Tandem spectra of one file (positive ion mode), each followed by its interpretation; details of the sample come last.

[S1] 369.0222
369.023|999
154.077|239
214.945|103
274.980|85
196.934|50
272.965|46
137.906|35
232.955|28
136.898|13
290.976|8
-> Likely inorganic or metal-containing ion. RT 3.8 min.

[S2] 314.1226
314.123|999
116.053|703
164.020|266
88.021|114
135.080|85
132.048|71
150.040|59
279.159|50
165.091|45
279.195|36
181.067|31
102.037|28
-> Best ion formula, uncertain: C14H20NO7+. The call may need more than this one scan. RT 4.1 min.

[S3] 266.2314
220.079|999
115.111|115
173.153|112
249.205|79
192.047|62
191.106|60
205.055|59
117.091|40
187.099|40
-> Ion C13H32NO4+, likely [M+NH4]+ of C13H28O4; structure open. Much of the strong signal is not assigned to this ion. RT 3.8 min.

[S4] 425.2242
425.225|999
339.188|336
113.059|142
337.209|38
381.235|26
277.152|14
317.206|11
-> Ion C19H34N2NaO7+, likely [M+Na]+ of C19H34N2O7; structure open. Likely class: Carboxylic acids and derivatives. RT 3.7 min.
Fragment ions: 113.059 = C6H9O2+; 277.152 = C13H22N2NaO3+; 337.209 = C16H30N2NaO4+; 339.188 = C15H28N2NaO5+; 381.235 = C18H34N2NaO5+; 425.225 = precursor
Chance of each structure for C19H34N2O7 [M+Na]+: 0.11 C=C(C)C(=O)OCCOC(=O)NCC(C)(C)CC(C)CCNC(=O)OCCO; 0.09 C=C(C)C(=O)OCCOC(=O)NCCC(C)CC(C)(C)CNC(=O)OCCO; 0.07 C=C(C)C(=O)OCCOC(=O)NCC(C)CC(C)(C)CCNC(=O)OCCO (in silico); 0.06 C=C(C)C(=O)OCCOC(=O)NCCC(C)(C)CC(C)CNC(=O)OCCO (in silico); 0.67 none of these

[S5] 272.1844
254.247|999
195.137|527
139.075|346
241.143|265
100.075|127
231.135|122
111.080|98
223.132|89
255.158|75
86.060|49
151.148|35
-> Ion C14H26NO4+, likely [M+NH4]+ of C14H22O4; structure open. RT 4.1 min.
Fragment ions: 111.080 = C7H11O+; 139.075 = C8H11O2+; 195.137 = C12H19O2+; 223.132 = C13H19O3+; 241.143 = C13H21O4+; 255.158 = C14H23O4+

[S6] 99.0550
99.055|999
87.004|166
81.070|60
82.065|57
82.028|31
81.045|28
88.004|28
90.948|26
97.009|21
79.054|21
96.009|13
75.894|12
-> Ion C4H7N2O+, likely [M+H]+ of C4H6N2O; structure open. RT 4.0 min.

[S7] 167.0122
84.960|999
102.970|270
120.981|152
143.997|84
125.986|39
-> Likely inorganic or metal-containing ion. RT 3.8 min.

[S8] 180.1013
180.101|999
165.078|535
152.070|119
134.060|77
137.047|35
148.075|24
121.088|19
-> [M+H]+ of C10H13NO2; best candidate, uncertain: ethyl 4-(methylamino)benzoate, CCOC(=O)c1ccc(NC)cc1. Likely class: Benzene and substituted derivatives. RT 3.8 min.
Fragment ions: 134.060 = C8H8NO+; 148.075 = C9H10NO+; 152.070 = C8H10NO2+; 165.078 = C9H11NO2+•; 180.101 = precursor
Chance of each structure for C10H13NO2 [M+H]+: 0.62 ethyl 4-(methylamino)benzoate, CCOC(=O)c1ccc(NC)cc1; 0.04 methyl 4-(dimethylamino)benzoate, COC(=O)c1ccc(N(C)C)cc1; 0.34 none of these

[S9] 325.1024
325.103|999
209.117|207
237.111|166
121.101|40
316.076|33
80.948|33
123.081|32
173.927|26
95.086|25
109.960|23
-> Best ion formula, uncertain: C17H18NaO5+. A better scan would help confirm this. RT 4.0 min.

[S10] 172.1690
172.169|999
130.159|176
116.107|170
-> Ion C10H22NO+, likely [M+H]+ of C10H21NO; structure open. Likely class: Carboxylic acids and derivatives. RT 3.8 min.
Fragment ions: 116.107 = C6H14NO+; 130.159 = C8H20N+; 172.169 = precursor
Chance of each structure for C10H21NO [M+H]+: 0.39 N,N-Dibutylacetamide, CCCCN(CCCC)C(C)=O; 0.61 none of these

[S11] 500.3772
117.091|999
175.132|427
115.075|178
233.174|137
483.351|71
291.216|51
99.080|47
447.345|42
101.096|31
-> [M+NH4]+ of C24H50O9, probably PPG (8), CC(O)COC(C)COC(C)COC(C)COC(C)COC(C)COC(C)COC(C)CO. Likely class: Organooxygen compounds. RT 3.7 min.
Fragment ions: 99.080 = C6H11O+; 115.075 = C6H11O2+; 117.091 = C6H13O2+; 175.132 = C9H19O3+; 233.174 = C12H25O4+; 483.351 = C24H51O9+
Chance of each structure for C24H50O9 [M+NH4]+: 0.77 PPG (8), CC(O)COC(C)COC(C)COC(C)COC(C)COC(C)COC(C)COC(C)CO; 0.05 OCCCOCCCOCCCOCCCOCCCOCCCOCCCOCCCO; 0.04 CC(O)COC(C)COC(C)COC(C)COCC(C)OCC(C)OCC(C)OCC(C)O; 0.14 none of these

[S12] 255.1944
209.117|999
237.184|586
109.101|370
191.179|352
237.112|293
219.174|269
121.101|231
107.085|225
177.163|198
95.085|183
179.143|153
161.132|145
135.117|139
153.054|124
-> The ion is C15H27O3+. RT 4.2 min.
Fragment ions: 95.085 = C7H11+; 107.085 = C8H11+; 109.101 = C8H13+; 121.101 = C9H13+; 135.117 = C10H15+; 161.132 = C12H17+; 177.163 = C13H21+; 179.143 = C12H19O+; 191.179 = C14H23+; 219.174 = C15H23O+; 237.184 = C15H25O2+

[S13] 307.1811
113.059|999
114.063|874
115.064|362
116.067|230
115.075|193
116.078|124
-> Unknown. RT 4.0 min.

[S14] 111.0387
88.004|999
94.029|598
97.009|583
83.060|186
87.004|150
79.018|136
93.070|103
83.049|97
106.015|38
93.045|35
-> No confident match or formula. RT 4.2 min.

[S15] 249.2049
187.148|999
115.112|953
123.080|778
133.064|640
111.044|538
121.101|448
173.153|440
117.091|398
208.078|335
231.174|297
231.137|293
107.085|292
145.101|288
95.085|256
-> Best ion formula, uncertain: C13H29O4+. RT 3.8 min.
Fragment ions: 95.085 = C7H11+; 107.085 = C8H11+; 115.112 = C7H15O+; 117.091 = C6H13O2+; 121.101 = C9H13+; 123.080 = C8H11O+; 173.153 = C10H21O2+

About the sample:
Organism: Homo sapiens
Instrument: Q Exactive
Clinical group: no disease reported
Material: tooth powder
Extract: methanol-water (1:1)
Method: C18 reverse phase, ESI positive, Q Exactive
Title: phase2 1000 teeth
Tags: Teeth, Stains
